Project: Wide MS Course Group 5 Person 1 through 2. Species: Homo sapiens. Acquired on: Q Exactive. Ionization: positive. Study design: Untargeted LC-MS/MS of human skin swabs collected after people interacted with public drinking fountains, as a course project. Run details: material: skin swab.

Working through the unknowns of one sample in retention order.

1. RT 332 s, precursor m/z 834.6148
83.086 [3%]
85.102 [21%] "C6H13+"
87.045 [16%] "C4H7O2+"
89.060 [100%] "C4H9O2+"
90.063 [4%]
97.102 [4%]
99.117 [4%]
107.071 [2%]
111.117 [3%]
113.133 [3%]
117.091 [11%] "C6H13O2+"
127.148 [2%]
131.070 [5%] "C6H11O3+"
133.086 [61%]
134.089 [4%]
161.117 [3%]
175.097 [3%]
177.112 [20%] "C8H17O4+"
178.115 [2%]
183.211 [4%] "C13H27+"
221.138 [5%] "C10H21O5+"
271.263 [3%]
283.175 [2%]
315.289 [3%]
447.348 [2%]
817.590 [2%]
818.592 [1%]
834.618 [4%] "precursor"
Result: [M+NH4]+ of C41H84O15; a weak lead is CCCCCCCCCCCCCOCCOCCOCCOCCOCCOCCOCCOCCOCCOCCOCCOCCOCCOCCO or something close to it. Class: Organooxygen compounds.
Ranked candidates for C41H84O15 [M+NH4]+: 37% CCCCCCCCCCCCCOCCOCCOCCOCCOCCOCCOCCOCCOCCOCCOCCOCCOCCOCCO | 5% CC(C)CCCCCCCCCCOCCOCCOCCOCCOCCOCCOCCOCCOCCOCCOCCOCCOCCOCCO | 58% not listed

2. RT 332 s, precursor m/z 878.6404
83.086 [3%]
85.102 [18%] "C6H13+"
87.045 [19%] "C4H7O2+"
89.060 [100%] "C4H9O2+"
90.064 [5%]
95.086 [2%]
97.102 [3%]
99.117 [3%]
107.071 [2%]
111.117 [3%]
113.133 [3%]
117.091 [13%] "C6H13O2+"
125.096 [2%]
127.148 [2%]
131.070 [5%] "C6H11O3+"
133.086 [60%]
134.089 [3%]
161.117 [3%]
175.097 [3%]
177.112 [20%] "C8H17O4+"
178.116 [2%]
183.211 [3%]
221.138 [4%]
271.263 [3%]
283.175 [2%]
315.289 [3%]
447.348 [3%]
878.648 [3%] "precursor"
Result: Ion C43H92NO16+, likely [M+NH4]+ of C43H88O16; structure open.
Ranked candidates for C43H88O16 [M+NH4]+: 36% CCCCCCCCCCCCCOCCOCCOCCOCCOCCOCCOCCOCCOCCOCCOCCOCCOCCOCCOCCO | 7% CC(C)CCCCCCCCCCOCCOCCOCCOCCOCCOCCOCCOCCOCCOCCOCCOCCOCCOCCOCCO | 57% not listed

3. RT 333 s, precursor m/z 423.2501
134.984 [3%]
152.995 [19%] "C3H6O5P+"
162.979 [19%] "C4H4O5P+"
180.990 [100%] "C4H6O6P+"
181.993 [5%]
182.994 [1%]
199.000 [6%] "C4H8O7P+"
237.052 [14%] "C8H14O6P+"
238.055 [2%]
255.063 [2%]
293.115 [4%]
311.125 [4%] "C12H24O7P+"
367.188 [2%]
Result: [M+H]+ of C20H39O7P, probably dibutyl 2-dibutoxyphosphorylbutanedioate, CCCCOC(=O)CC(C(=O)OCCCC)P(=O)(OCCCC)OCCCC.
Ranked candidates for C20H39O7P [M+H]+: 75% dibutyl 2-dibutoxyphosphorylbutanedioate, CCCCOC(=O)CC(C(=O)OCCCC)P(=O)(OCCCC)OCCCC | 25% not listed

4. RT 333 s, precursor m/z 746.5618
83.086 [2%]
85.102 [22%] "C6H13+"
87.045 [13%] "C4H7O2+"
89.060 [100%] "C4H9O2+"
90.064 [5%]
97.102 [3%]
99.117 [3%]
111.117 [2%]
113.133 [3%]
117.091 [9%] "C6H13O2+"
127.148 [2%]
131.070 [3%]
133.086 [62%]
134.089 [5%]
161.117 [2%]
175.097 [2%]
177.112 [19%] "C8H17O4+"
178.116 [2%]
183.211 [3%]
221.138 [4%] "C10H21O5+"
271.263 [3%]
283.175 [2%]
315.289 [4%]
445.232 [5%]
547.331 [2%]
729.536 [3%]
730.540 [2%]
746.563 [4%] "precursor"
Result: [M+NH4]+ of C37H76O13; a weak lead is CCCCCCCCCCCCCOCCOCCOCCOCCOCCOCCOCCOCCOCCOCCOCCOCCO or something close to it.
Ranked candidates for C37H76O13 [M+NH4]+: 37% CCCCCCCCCCCCCOCCOCCOCCOCCOCCOCCOCCOCCOCCOCCOCCOCCO | 4% CC(C)CCCCCCCCCCOCCOCCOCCOCCOCCOCCOCCOCCOCCOCCOCCOCCO | 59% not listed

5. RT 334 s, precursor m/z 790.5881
83.086 [2%]
85.102 [20%] "C6H13+"
86.105 [2%]
87.045 [15%] "C4H7O2+"
89.060 [100%] "C4H9O2+"
90.063 [4%]
97.102 [3%]
99.117 [3%]
107.071 [2%]
111.117 [2%]
113.133 [3%]
117.091 [11%] "C6H13O2+"
127.148 [2%]
131.070 [5%] "C6H11O3+"
133.086 [63%]
134.089 [4%]
161.117 [3%]
175.097 [3%]
177.112 [22%] "C8H17O4+"
178.115 [2%]
183.211 [4%] "C13H27+"
221.138 [4%] "C10H21O5+"
271.263 [4%]
283.175 [2%]
315.289 [3%]
447.348 [2%]
773.565 [3%]
790.591 [4%] "precursor"
Result: Ion C39H84NO14+, likely [M+NH4]+ of C39H80O14; structure open.
Ranked candidates for C39H80O14 [M+NH4]+: 45% CCCCCCCCCCCCCOCCOCCOCCOCCOCCOCCOCCOCCOCCOCCOCCOCCOCCO | 5% CC(C)CCCCCCCCCCOCCOCCOCCOCCOCCOCCOCCOCCOCCOCCOCCOCCOCCO | 50% not listed

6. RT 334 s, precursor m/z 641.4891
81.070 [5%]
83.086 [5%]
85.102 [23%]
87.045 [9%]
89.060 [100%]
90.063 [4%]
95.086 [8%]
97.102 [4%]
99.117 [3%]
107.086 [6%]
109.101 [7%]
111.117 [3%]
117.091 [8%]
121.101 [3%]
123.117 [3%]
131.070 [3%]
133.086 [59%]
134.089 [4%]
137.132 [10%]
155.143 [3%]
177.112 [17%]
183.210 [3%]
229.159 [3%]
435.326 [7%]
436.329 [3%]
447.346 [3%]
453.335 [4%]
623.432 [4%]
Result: Small ions: 137.132 C10H17+, 117.091 C6H13O2+, 109.101 C8H13+, 107.086 C8H11+, 95.086 C7H11+, 89.060 C4H9O2+, 87.045 C4H7O2+, 85.102 C6H13+, 81.070 C6H9+. Possible markers: 89.060 (polyethylene glycol unit).

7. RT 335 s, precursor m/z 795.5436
81.070 [1%] "C6H9+"
83.087 [1%]
89.060 [2%] "C4H9O2+"
93.070 [1%] "C7H9+"
95.051 [1%]
95.086 [1%] "C7H11+"
97.102 [1%]
107.086 [1%] "C8H11+"
109.101 [1%] "C8H13+"
121.102 [1%]
123.081 [1%]
125.098 [1%]
133.086 [1%]
133.103 [1%]
137.134 [1%]
145.103 [1%]
147.119 [1%]
149.098 [1%]
151.112 [1%] "C10H15O+"
163.114 [1%]
167.109 [1%]
227.131 [1%]
795.544 [100%] "precursor"
Result: Ion C39H80NaO14+, likely [M+Na]+ of C39H80O14; structure open. This ion alone may not settle the call.

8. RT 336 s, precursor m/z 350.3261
81.071 [1%]
83.086 [1%]
85.102 [32%] "C6H13+"
86.105 [2%]
89.060 [82%]
90.055 [1%]
90.064 [4%]
95.086 [2%]
97.102 [2%]
99.117 [4%]
107.071 [5%] "C4H11O3+"
109.101 [1%]
111.117 [1%]
113.133 [3%]
127.148 [2%]
133.086 [24%]
134.089 [2%]
151.096 [100%] "C6H15O4+"
152.100 [8%]
183.211 [1%]
333.300 [20%] "C19H41O4+ (loss of NH3)"
334.304 [5%]
Result: [M+NH4]+ of C19H40O4; a weak lead is 2-[2-(2-tridecoxyethoxy)ethoxy]ethanol, CCCCCCCCCCCCCOCCOCCOCCO or something close to it. Class: Organooxygen compounds.
Ranked candidates for C19H40O4 [M+NH4]+: 56% 2-[2-(2-tridecoxyethoxy)ethoxy]ethanol, CCCCCCCCCCCCCOCCOCCOCCO | 7% 2-[2-[2-(11-methyldodecoxy)ethoxy]ethoxy]ethanol, CC(C)CCCCCCCCCCOCCOCCOCCO | 37% not listed

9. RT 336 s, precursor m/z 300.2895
81.070 [39%] "C6H9+"
83.086 [43%] "C6H11+"
84.089 [7%]
85.103 [22%]
93.071 [9%]
95.086 [55%] "C7H11+"
96.089 [12%]
97.102 [38%] "C7H13+"
98.105 [8%]
107.086 [12%] "C8H11+"
109.101 [30%] "C8H13+"
110.105 [8%]
111.117 [18%] "C8H15+"
121.101 [10%]
123.117 [18%] "C9H15+"
133.101 [14%]
135.117 [9%] "C10H15+"
147.117 [12%] "C11H15+"
161.133 [8%] "C12H17+"
163.149 [8%] "C12H19+"
245.226 [11%]
246.229 [15%]
263.241 [12%]
264.240 [14%]
282.279 [21%] "C18H36NO+ (loss of H2O)"
283.268 [65%]
284.266 [17%]
300.289 [100%] "precursor"
Result: Composition C18H38NO2+; not identified further.

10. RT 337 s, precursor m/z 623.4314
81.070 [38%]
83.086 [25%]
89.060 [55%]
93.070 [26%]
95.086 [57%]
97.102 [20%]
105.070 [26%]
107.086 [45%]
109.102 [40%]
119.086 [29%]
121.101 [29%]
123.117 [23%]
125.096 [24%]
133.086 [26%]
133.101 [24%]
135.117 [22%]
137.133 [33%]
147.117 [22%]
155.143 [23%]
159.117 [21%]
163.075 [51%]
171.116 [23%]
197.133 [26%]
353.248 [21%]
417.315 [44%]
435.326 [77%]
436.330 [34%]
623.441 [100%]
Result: Small ions: 171.116 C13H15+, 159.117 C12H15+, 155.143 C10H19O+, 147.117 C11H15+, 137.133 C10H17+, 135.117 C10H15+, 123.117 C9H15+, 119.086 C9H11+, 109.102 C8H13+, 107.086 C8H11+, 105.070 C8H9+, 97.102 C7H13+, 95.086 C7H11+, 93.070 C7H9+, 89.060 C4H9O2+, 83.086 C6H11+, 81.070 C6H9+. Possible markers: 89.060 (polyethylene glycol unit).

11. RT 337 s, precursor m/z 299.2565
81.070 [79%] "C6H9+"
83.086 [95%] "C6H11+"
85.102 [23%] "C6H13+"
93.070 [22%] "C7H9+"
95.086 [98%] "C7H11+"
97.102 [100%] "C7H13+"
107.086 [24%] "C8H11+"
109.101 [73%] "C8H13+"
111.117 [51%] "C8H15+"
119.086 [21%] "C9H11+"
121.101 [30%]
123.117 [36%] "C9H15+"
133.101 [33%]
135.117 [24%] "C10H15+"
137.132 [20%] "C10H17+"
147.117 [28%] "C11H15+"
149.132 [20%] "C11H17+"
161.132 [29%] "C12H17+"
163.148 [15%] "C12H19+"
165.127 [17%]
175.148 [21%]
179.143 [16%]
189.164 [16%]
245.226 [59%] "C18H29+ (loss of 3 H2O)"
246.230 [17%]
263.237 [53%] "C18H31O+ (loss of 2 H2O)"
283.263 [52%]
299.259 [27%] "precursor"
Result: Ion C18H35O3+, likely [M+H]+ of C18H34O3; structure open.
Ranked candidates for C18H34O3 [M+H]+: 31% FA 18:1+1O, CCCCCCCCC1OC1CCCCCCCC(=O)O | 5% 10-Oxooctadecanoic acid, CCCCCCCCC(=O)CCCCCCCCC(=O)O | 4% 12-Oxooctadecanoic acid, CCCCCCC(=O)CCCCCCCCCCC(=O)O | 60% not listed

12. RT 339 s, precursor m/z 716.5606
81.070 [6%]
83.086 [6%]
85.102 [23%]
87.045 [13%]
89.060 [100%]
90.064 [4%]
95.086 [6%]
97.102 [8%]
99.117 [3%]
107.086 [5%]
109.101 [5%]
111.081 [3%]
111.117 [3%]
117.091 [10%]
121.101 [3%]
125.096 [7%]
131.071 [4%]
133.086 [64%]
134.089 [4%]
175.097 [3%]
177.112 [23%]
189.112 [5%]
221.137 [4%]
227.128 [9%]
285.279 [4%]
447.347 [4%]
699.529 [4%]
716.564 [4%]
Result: Small ions: 117.091 C6H13O2+, 109.101 C8H13+, 97.102 C7H13+, 95.086 C7H11+, 89.060 C4H9O2+, 87.045 C4H7O2+, 85.102 C6H13+, 83.086 C6H11+, 81.070 C6H9+. Possible markers: 89.060 (polyethylene glycol unit).

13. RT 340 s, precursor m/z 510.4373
81.070 [8%] "C6H9+"
83.086 [5%] "C6H11+"
85.102 [16%] "C6H13+"
87.045 [4%]
89.060 [100%]
90.064 [7%]
93.070 [6%] "C7H9+"
95.086 [8%] "C7H11+"
97.102 [5%] "C7H13+"
107.086 [8%] "C8H11+"
109.102 [7%] "C8H13+"
119.086 [4%] "C9H11+"
121.101 [6%]
125.096 [5%]
133.086 [68%]
134.089 [7%]
135.117 [4%]
147.116 [3%]
151.112 [3%]
177.112 [21%]
239.148 [4%] "C10H23O6+"
271.263 [4%] "C17H35O2+"
283.175 [32%] "C12H27O7+"
284.178 [6%]
447.348 [5%]
465.378 [26%] "C25H53O7+ (loss of C2H7N)"
466.382 [10%]
510.436 [27%] "precursor"
Result: Ion C27H60NO7+, likely [M+NH4]+ of C27H56O7; structure open. A better scan would help confirm this.
Ranked candidates for C27H56O7 [M+NH4]+: 37% CCCCCCCCCCCCCCCOCCOCCOCCOCCOCCOCCO | 63% not listed

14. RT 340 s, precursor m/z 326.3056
79.055 [5%] "C6H7+"
81.070 [29%] "C6H9+"
83.086 [32%] "C6H11+"
85.102 [6%] "C6H13+"
89.061 [8%]
90.055 [16%] "C3H8NO2+"
93.070 [11%] "C7H9+"
95.086 [37%] "C7H11+"
97.102 [31%] "C7H13+"
99.081 [5%] "C6H11O+"
107.087 [11%]
109.102 [26%] "C8H13+"
111.081 [5%] "C7H11O+"
111.117 [15%] "C8H15+"
121.101 [19%]
123.117 [10%] "C9H15+"
133.103 [6%]
135.117 [17%] "C10H15+"
137.133 [6%] "C10H17+"
147.119 [5%]
149.133 [8%] "C11H17+"
151.148 [5%] "C11H19+"
265.252 [6%] "C18H33O+ (loss of C2H7NO)"
291.268 [6%] "C20H35O+ (loss of H2O + NH3)"
308.295 [17%] "C20H38NO+ (loss of H2O)"
309.284 [33%]
310.281 [9%]
326.305 [100%] "precursor"
Result: A weak lead: NAE 18:1, C20H39NO2, [M+H]+.

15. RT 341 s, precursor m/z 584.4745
81.070 [2%]
83.086 [4%]
85.102 [24%] "C6H13+"
87.045 [5%] "C4H7O2+"
89.060 [100%] "C4H9O2+"
90.063 [5%]
97.102 [4%]
99.117 [4%] "C7H15+"
105.034 [4%]
111.117 [3%]
113.133 [3%]
117.091 [6%] "C6H13O2+"
127.148 [2%]
133.086 [70%]
134.089 [5%]
149.060 [17%] "C9H9O2+"
177.112 [23%] "C8H17O4+"
197.226 [4%]
221.138 [4%] "C10H21O5+"
283.175 [3%]
285.278 [4%]
327.201 [3%]
329.305 [4%]
371.227 [11%] "C16H35O9+"
447.346 [2%]
567.447 [10%] "C30H63O9+ (loss of NH3)"
568.450 [4%]
584.475 [3%] "precursor"
Result: [M+NH4]+ of C30H62O9; a weak lead is CCCCCCCCCCCCCCOCCOCCOCCOCCOCCOCCOCCOCCO or something close to it. Class: Organooxygen compounds.
Ranked candidates for C30H62O9 [M+NH4]+: 64% CCCCCCCCCCCCCCOCCOCCOCCOCCOCCOCCOCCOCCO | 36% not listed

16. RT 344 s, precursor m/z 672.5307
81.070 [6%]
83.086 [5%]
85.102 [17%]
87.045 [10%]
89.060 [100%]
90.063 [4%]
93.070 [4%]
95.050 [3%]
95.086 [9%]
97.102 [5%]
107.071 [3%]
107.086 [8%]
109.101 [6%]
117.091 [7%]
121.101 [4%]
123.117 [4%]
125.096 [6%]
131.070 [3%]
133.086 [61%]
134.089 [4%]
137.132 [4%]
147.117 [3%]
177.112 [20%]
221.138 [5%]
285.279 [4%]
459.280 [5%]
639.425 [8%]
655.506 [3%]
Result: Small ions: 117.091 C6H13O2+, 109.101 C8H13+, 107.086 C8H11+, 97.102 C7H13+, 95.086 C7H11+, 89.060 C4H9O2+, 87.045 C4H7O2+, 85.102 C6H13+, 83.086 C6H11+, 81.070 C6H9+. Possible markers: 89.060 (polyethylene glycol unit).

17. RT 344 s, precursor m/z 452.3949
81.070 [3%]
83.086 [4%]
85.102 [21%] "C6H13+"
86.105 [2%]
87.045 [2%]
89.060 [100%]
90.064 [5%]
93.070 [2%]
95.086 [3%]
97.102 [4%] "C7H13+"
99.117 [3%]
107.071 [3%]
109.101 [3%]
111.117 [2%]
113.133 [2%]
127.148 [2%]
133.086 [69%]
134.089 [5%]
151.096 [6%] "C6H15O4+"
177.112 [13%]
195.123 [6%] "C8H19O5+"
197.226 [2%]
239.149 [49%] "C10H23O6+"
240.152 [7%]
285.279 [2%]
435.368 [20%] "C24H51O6+ (loss of NH3)"
436.372 [8%]
447.347 [3%]
Result: Likely CCCCCCCCCCCCCCOCCOCCOCCOCCOCCO or a close isomer (C24H50O6, [M+NH4]+). Class: Organooxygen compounds.
Ranked candidates for C24H50O6 [M+NH4]+: 72% CCCCCCCCCCCCCCOCCOCCOCCOCCOCCO | 28% not listed

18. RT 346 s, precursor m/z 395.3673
81.070 [57%] "C6H9+"
83.086 [18%] "C6H11+"
85.102 [22%] "C6H13+"
89.060 [35%]
93.070 [15%] "C7H9+"
95.086 [37%] "C7H11+"
97.102 [18%] "C7H13+"
105.070 [23%] "C8H9+"
107.086 [23%] "C8H11+"
109.101 [26%] "C8H13+"
111.117 [16%] "C8H15+"
119.086 [14%] "C9H11+"
121.103 [14%]
123.117 [15%] "C9H15+"
131.086 [17%] "C10H11+"
133.088 [21%]
133.103 [42%]
135.119 [12%]
145.101 [59%] "C11H13+"
147.117 [35%] "C11H15+"
149.132 [10%] "C11H17+"
157.101 [11%] "C12H13+"
159.117 [55%] "C12H15+"
161.133 [13%] "C12H17+"
173.132 [19%] "C13H17+"
195.123 [27%]
213.164 [11%] "C16H21+"
395.367 [100%] "precursor"
Result: Tentative composition C29H47+.
Ranked candidates: 19% Ikshusterol, CCC(CCC(C)C1CCC2C3C(O)C=C4CC(O)CCC4(C)C3CCC12C)C(C)C as [M+H-2H2O]+ | 4% Stigmast-4-ene-3,6-diol, CCC(CCC(C)C1CCC2C3CC(O)C4=CC(O)CCC4(C)C3CCC12C)C(C)C as [M+H-2H2O]+ | 4% CCC(CCC(C)C1CCC2C3C=CC4=CC=CCC4(C)C3CCC12C)C(C)C as [M+H]+ | 73% not listed

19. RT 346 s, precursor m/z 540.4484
81.070 [3%]
83.086 [4%]
85.102 [17%] "C6H13+"
87.045 [4%] "C4H7O2+"
89.060 [100%]
90.063 [4%]
93.070 [3%]
95.086 [4%]
97.102 [5%] "C7H13+"
101.060 [2%]
107.071 [2%]
109.101 [3%]
111.117 [3%]
117.091 [4%]
133.086 [65%]
134.089 [5%]
177.112 [20%]
178.115 [2%]
221.137 [3%]
239.148 [3%]
283.175 [3%]
285.279 [4%] "C18H37O2+"
327.201 [18%] "C14H31O8+"
328.204 [4%]
329.305 [2%]
447.347 [3%]
523.420 [13%] "C28H59O8+ (loss of NH3)"
524.425 [4%]
Result: [M+NH4]+ of C28H58O8; a weak lead is CCCCCCCCCCCCCCOCCOCCOCCOCCOCCOCCOCCO or something close to it. Class: Organooxygen compounds.
Ranked candidates for C28H58O8 [M+NH4]+: 52% CCCCCCCCCCCCCCOCCOCCOCCOCCOCCOCCOCCO | 48% not listed
